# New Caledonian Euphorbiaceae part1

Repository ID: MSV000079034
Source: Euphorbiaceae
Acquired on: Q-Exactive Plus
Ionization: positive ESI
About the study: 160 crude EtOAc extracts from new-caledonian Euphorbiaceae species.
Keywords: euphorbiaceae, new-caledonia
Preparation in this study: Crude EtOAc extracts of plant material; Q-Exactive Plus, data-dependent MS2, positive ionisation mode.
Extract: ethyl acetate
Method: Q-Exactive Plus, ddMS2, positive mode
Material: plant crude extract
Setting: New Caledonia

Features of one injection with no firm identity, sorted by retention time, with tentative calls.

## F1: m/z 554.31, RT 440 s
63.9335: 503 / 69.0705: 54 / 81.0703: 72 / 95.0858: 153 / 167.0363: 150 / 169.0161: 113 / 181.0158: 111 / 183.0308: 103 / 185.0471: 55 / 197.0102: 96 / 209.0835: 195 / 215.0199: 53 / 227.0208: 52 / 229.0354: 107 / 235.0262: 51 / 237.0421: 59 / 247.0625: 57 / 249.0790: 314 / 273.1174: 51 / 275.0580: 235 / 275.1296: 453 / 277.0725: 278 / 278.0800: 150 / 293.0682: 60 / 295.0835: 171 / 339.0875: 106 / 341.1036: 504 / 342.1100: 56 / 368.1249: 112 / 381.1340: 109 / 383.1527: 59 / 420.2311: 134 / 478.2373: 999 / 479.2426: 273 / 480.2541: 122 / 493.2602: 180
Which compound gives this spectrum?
Fragments with one fitting formula: 95.0858 C7H11+, 81.0703 C6H9+, 69.0705 C5H9+.

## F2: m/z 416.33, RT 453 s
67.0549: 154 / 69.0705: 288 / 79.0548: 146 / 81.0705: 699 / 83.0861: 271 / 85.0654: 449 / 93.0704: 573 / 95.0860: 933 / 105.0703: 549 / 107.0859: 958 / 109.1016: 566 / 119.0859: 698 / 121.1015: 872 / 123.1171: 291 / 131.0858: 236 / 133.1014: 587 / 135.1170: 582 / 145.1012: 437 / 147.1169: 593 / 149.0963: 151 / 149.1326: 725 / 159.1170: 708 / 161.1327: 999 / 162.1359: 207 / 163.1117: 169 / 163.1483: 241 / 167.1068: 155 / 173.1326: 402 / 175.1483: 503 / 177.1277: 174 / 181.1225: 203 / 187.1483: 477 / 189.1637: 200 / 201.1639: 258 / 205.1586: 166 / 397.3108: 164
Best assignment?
Fragments with one fitting formula: 173.1326 C13H17+, 163.1483 C12H19+, 163.1117 C11H15O+, 161.1327 C12H17+, 159.1170 C12H15+, 149.1326 C11H17+, 149.0963 C10H13O+, 147.1169 C11H15+, 145.1012 C11H13+, 131.0858 C10H11+, 123.1171 C9H15+, 119.0859 C9H11+, 109.1016 C8H13+, 107.0859 C8H11+, 105.0703 C8H9+, 95.0860 C7H11+, 93.0704 C7H9+, 85.0654 C5H9O+, 83.0861 C6H11+, 81.0705 C6H9+, 79.0548 C6H7+, 69.0705 C5H9+, 67.0549 C5H7+.

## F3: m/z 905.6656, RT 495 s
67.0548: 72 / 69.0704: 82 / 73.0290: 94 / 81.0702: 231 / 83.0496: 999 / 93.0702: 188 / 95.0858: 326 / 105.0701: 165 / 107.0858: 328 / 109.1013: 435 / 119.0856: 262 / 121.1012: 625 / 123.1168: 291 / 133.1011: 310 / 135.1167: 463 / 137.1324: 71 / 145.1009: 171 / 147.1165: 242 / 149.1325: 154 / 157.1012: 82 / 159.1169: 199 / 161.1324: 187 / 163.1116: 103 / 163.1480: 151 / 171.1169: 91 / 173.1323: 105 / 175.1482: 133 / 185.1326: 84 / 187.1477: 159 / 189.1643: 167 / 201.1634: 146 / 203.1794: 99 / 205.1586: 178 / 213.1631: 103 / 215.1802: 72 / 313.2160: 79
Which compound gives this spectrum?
Fragments with one fitting formula: 173.1323 C13H17+, 171.1169 C13H15+, 163.1480 C12H19+, 163.1116 C11H15O+, 161.1324 C12H17+, 159.1169 C12H15+, 157.1012 C12H13+, 149.1325 C11H17+, 147.1165 C11H15+, 145.1009 C11H13+, 137.1324 C10H17+, 123.1168 C9H15+, 119.0856 C9H11+, 109.1013 C8H13+, 107.0858 C8H11+, 105.0701 C8H9+, 95.0858 C7H11+, 93.0702 C7H9+, 83.0496 C5H7O+, 81.0702 C6H9+, 73.0290 C3H5O2+, 69.0704 C5H9+, 67.0548 C5H7+.

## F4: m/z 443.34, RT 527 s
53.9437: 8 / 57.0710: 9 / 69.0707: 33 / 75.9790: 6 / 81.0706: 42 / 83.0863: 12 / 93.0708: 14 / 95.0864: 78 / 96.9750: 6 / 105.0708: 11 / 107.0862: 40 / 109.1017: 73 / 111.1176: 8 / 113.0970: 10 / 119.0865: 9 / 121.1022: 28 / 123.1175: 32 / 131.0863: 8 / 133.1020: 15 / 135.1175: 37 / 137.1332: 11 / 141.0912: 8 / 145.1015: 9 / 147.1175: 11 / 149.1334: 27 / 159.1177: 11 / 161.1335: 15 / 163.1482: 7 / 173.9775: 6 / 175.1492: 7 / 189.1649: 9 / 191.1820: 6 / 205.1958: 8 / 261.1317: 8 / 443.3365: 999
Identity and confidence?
Fragments with one fitting formula: 163.1482 C12H19+, 147.1175 C11H15+, 145.1015 C11H13+, 141.0912 C8H13O2+, 137.1332 C10H17+, 131.0863 C10H11+, 123.1175 C9H15+, 109.1017 C8H13+, 107.0862 C8H11+, 83.0863 C6H11+.

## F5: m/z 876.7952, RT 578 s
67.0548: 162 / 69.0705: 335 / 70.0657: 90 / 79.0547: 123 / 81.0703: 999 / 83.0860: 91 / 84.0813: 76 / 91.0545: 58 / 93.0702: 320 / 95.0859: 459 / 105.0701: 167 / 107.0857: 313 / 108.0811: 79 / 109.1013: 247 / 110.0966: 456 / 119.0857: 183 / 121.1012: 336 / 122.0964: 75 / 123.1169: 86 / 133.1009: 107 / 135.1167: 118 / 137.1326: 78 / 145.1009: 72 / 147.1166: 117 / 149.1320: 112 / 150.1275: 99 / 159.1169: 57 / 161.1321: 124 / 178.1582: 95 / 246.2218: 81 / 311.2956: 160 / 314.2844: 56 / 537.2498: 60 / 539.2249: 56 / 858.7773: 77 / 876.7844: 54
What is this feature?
Fragments with one fitting formula: 161.1321 C12H17+, 159.1169 C12H15+, 150.1275 C10H16N+, 147.1166 C11H15+, 145.1009 C11H13+, 137.1326 C10H17+, 123.1169 C9H15+, 122.0964 C8H12N+, 119.0857 C9H11+, 110.0966 C7H12N+, 109.1013 C8H13+, 108.0811 C7H10N+, 107.0857 C8H11+, 105.0701 C8H9+, 95.0859 C7H11+, 93.0702 C7H9+, 91.0545 C7H7+, 84.0813 C5H10N+, 83.0860 C6H11+, 81.0703 C6H9+, 79.0547 C6H7+, 70.0657 C4H8N+, 69.0705 C5H9+, 67.0548 C5H7+.

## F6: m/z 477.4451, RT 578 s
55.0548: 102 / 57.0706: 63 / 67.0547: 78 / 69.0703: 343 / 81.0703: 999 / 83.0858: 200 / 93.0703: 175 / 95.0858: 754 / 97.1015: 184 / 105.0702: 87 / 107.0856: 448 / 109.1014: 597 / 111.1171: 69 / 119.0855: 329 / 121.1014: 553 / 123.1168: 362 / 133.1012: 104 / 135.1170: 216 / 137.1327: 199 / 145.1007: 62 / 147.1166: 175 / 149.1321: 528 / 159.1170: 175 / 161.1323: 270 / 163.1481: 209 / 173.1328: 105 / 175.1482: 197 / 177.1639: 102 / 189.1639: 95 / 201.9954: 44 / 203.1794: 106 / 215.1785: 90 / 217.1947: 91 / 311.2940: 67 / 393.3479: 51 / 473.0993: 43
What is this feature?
Fragments with one fitting formula: 173.1328 C13H17+, 163.1481 C12H19+, 161.1323 C12H17+, 159.1170 C12H15+, 149.1321 C11H17+, 147.1166 C11H15+, 145.1007 C11H13+, 137.1327 C10H17+, 123.1168 C9H15+, 119.0855 C9H11+, 111.1171 C8H15+, 109.1014 C8H13+, 107.0856 C8H11+, 105.0702 C8H9+, 97.1015 C7H13+, 95.0858 C7H11+, 93.0703 C7H9+, 83.0858 C6H11+, 81.0703 C6H9+, 69.0703 C5H9+, 67.0547 C5H7+, 55.0548 C4H7+.

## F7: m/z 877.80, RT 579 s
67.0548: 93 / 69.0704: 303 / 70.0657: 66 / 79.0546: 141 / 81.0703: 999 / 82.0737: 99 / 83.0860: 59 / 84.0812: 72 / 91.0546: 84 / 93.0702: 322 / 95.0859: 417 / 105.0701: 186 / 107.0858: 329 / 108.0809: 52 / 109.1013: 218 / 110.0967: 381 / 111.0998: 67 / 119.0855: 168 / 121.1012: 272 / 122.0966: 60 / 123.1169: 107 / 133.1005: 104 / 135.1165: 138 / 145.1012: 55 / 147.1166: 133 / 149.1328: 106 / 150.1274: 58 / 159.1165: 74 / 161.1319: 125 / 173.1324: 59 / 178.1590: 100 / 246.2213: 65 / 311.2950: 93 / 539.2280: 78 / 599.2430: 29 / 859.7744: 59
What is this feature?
Fragments with one fitting formula: 173.1324 C13H17+, 159.1165 C12H15+, 150.1274 C10H16N+, 149.1328 C11H17+, 147.1166 C11H15+, 145.1012 C11H13+, 123.1169 C9H15+, 122.0966 C8H12N+, 119.0855 C9H11+, 110.0967 C7H12N+, 109.1013 C8H13+, 108.0809 C7H10N+, 107.0858 C8H11+, 105.0701 C8H9+, 95.0859 C7H11+, 93.0702 C7H9+, 91.0546 C7H7+, 84.0812 C5H10N+, 83.0860 C6H11+, 81.0703 C6H9+, 79.0546 C6H7+, 70.0657 C4H8N+, 69.0704 C5H9+, 67.0548 C5H7+.

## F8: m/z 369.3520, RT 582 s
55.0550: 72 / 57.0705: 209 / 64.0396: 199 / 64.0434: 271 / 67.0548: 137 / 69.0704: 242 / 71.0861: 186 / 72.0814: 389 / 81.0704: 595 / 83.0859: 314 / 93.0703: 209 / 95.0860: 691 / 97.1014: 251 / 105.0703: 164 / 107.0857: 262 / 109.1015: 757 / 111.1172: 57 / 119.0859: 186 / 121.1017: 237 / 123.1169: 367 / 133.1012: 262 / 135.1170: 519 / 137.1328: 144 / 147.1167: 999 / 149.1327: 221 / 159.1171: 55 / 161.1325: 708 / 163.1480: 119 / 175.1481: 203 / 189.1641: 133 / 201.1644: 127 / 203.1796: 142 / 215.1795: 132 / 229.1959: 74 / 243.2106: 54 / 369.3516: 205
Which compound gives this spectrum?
Fragments with one fitting formula: 163.1480 C12H19+, 161.1325 C12H17+, 159.1171 C12H15+, 149.1327 C11H17+, 147.1167 C11H15+, 137.1328 C10H17+, 123.1169 C9H15+, 119.0859 C9H11+, 111.1172 C8H15+, 109.1015 C8H13+, 107.0857 C8H11+, 105.0703 C8H9+, 97.1014 C7H13+, 95.0860 C7H11+, 93.0703 C7H9+, 83.0859 C6H11+, 81.0704 C6H9+, 72.0814 C4H10N+, 71.0861 C5H11+, 69.0704 C5H9+, 67.0548 C5H7+, 57.0705 C4H9+.

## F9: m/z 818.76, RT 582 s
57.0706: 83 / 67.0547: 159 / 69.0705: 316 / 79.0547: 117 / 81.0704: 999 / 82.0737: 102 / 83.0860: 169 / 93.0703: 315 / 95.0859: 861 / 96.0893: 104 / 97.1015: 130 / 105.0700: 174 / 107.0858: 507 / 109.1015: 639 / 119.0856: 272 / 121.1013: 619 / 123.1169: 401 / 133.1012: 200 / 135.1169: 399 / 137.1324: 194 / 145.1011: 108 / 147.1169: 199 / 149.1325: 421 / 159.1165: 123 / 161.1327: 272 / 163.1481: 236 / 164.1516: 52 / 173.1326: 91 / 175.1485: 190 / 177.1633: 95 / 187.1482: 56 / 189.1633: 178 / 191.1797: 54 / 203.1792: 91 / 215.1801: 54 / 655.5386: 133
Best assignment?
Fragments with one fitting formula: 173.1326 C13H17+, 163.1481 C12H19+, 161.1327 C12H17+, 159.1165 C12H15+, 149.1325 C11H17+, 147.1169 C11H15+, 145.1011 C11H13+, 137.1324 C10H17+, 123.1169 C9H15+, 119.0856 C9H11+, 109.1015 C8H13+, 107.0858 C8H11+, 105.0700 C8H9+, 97.1015 C7H13+, 95.0859 C7H11+, 93.0703 C7H9+, 83.0860 C6H11+, 81.0704 C6H9+, 79.0547 C6H7+, 69.0705 C5H9+, 67.0547 C5H7+.

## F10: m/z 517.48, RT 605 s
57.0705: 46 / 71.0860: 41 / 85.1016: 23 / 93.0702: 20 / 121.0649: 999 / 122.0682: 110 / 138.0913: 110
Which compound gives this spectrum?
Fragments with one fitting formula: 138.0913 C8H12NO+, 121.0649 C8H9O+.

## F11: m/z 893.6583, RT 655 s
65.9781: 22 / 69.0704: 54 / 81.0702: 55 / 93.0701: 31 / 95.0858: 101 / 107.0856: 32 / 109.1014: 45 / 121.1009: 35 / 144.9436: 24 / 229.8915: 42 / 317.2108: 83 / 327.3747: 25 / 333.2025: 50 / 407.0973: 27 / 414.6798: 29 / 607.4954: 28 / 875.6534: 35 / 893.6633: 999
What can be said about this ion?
Fragments with one fitting formula: 109.1014 C8H13+, 107.0856 C8H11+, 95.0858 C7H11+, 93.0701 C7H9+, 81.0702 C6H9+, 69.0704 C5H9+.
